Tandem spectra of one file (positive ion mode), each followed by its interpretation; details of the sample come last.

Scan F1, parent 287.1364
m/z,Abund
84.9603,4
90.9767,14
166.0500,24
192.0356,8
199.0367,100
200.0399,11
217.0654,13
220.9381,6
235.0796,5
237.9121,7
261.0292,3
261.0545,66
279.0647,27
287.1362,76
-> Ion formula probably C14H20N2NaO3+. Eluted at 1.0 min.

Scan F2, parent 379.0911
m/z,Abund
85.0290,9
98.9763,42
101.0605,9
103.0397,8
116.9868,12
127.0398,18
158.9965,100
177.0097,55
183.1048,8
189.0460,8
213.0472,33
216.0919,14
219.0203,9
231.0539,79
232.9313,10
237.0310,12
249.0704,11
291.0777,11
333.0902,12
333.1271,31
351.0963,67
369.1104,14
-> Losses from the precursor: CO to 351.0963. Fragments with one fitting formula: 127.0398 C6H7O3+, 103.0397 C4H7O3+, 101.0605 C5H9O2+, 85.0290 C4H5O2+. Eluted at 1.6 min.

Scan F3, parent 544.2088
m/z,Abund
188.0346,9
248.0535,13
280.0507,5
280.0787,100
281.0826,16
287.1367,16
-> Tentative formulas, best first: C25H35N3NaO7S+ 0.25. Eluted at 1.6 min.

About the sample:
Species: Zea mays with Bacillus subtilis
Mass spectrometer: Q-Exactive
Preparation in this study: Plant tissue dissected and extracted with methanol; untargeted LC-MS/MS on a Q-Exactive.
Run details: extract: methanol; material: corn plant tissue; treatment: Bacillus subtilis inoculation
Dataset: Corn-Bacillus Interaction V
Keywords: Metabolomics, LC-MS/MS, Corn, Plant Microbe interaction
